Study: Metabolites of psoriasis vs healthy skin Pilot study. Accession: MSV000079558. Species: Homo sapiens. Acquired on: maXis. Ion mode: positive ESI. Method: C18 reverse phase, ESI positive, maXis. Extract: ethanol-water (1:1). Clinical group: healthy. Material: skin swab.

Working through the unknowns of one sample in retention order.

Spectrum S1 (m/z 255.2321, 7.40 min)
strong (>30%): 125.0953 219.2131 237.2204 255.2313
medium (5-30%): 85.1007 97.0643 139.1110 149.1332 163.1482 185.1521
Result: Composition C16H31O2+; not identified further. This scan alone may not settle the call.

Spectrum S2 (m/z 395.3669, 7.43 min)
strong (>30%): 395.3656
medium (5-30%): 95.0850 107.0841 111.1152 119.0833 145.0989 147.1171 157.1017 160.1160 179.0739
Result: Tentative composition C29H47+. This scan alone may not settle the call. Some main peaks are unassigned, so the spectrum may be mixed.

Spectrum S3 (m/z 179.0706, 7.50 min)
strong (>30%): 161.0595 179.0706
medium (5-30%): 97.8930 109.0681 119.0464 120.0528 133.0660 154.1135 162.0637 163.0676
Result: Tentative composition C10H11O3+. This scan alone may not settle the call.
Peak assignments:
  179.0706 = precursor
  161.0595 = C10H9O2+ (H2O lost)

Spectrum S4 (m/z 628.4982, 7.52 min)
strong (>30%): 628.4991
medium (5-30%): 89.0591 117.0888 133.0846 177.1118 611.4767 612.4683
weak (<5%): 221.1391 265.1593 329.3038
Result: Tentative composition C32H70NO10+.

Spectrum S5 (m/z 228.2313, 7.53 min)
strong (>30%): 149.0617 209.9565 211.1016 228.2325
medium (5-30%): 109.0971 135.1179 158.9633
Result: Tentative composition C14H30NO+. This scan alone may not settle the call. Some main peaks are unassigned, so the spectrum may be mixed.

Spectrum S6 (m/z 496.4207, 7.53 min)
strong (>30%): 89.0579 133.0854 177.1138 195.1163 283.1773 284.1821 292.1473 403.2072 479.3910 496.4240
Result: Unassigned.

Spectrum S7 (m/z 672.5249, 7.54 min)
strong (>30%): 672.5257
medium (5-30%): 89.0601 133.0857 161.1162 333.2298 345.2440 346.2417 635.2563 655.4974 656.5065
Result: Tentative composition C34H74NO11+. This spectrum alone may not be enough to confirm it.

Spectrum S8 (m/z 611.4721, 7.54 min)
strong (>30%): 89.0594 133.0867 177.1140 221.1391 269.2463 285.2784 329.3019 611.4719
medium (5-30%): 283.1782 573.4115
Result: Tentative composition C32H67O10+.

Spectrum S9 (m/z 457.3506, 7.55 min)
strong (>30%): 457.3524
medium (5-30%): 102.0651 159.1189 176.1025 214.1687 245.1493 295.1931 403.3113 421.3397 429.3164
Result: Tentative composition C24H50NaO6+. Another ion of the same compound would help confirm this.

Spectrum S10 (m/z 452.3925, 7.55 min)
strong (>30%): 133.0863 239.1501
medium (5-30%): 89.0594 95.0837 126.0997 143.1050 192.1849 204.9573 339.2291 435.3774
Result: Fragments with one fitting formula: 133.0863 C6H13O3+, 89.0594 C4H9O2+.

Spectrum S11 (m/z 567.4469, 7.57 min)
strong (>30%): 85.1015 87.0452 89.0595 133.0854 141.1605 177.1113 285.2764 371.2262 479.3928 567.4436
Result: Ion C30H63O9+, likely [M+H]+ of C30H62O9; structure open.

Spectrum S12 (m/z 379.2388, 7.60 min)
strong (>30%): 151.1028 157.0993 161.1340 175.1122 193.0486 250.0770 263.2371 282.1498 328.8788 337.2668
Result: Composition C24H31N2O2+; not identified further. This scan alone may not settle the call. Some main peaks are unassigned, so the spectrum may be mixed.

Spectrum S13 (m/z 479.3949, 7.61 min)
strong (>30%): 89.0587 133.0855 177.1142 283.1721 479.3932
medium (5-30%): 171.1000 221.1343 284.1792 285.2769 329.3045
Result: Ion C26H55O7+, likely [M+H]+ of C26H54O7; structure open.

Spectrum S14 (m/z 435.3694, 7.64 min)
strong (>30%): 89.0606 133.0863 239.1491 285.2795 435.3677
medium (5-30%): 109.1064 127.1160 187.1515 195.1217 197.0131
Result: Tentative composition C24H51O6+. Some main peaks are unassigned, so the spectrum may be mixed.

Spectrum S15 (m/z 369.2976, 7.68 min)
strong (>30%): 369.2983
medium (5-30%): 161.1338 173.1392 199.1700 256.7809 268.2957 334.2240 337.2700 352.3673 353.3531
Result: Tentative composition C20H42NaO4+. Another ion of the same compound would help confirm this.
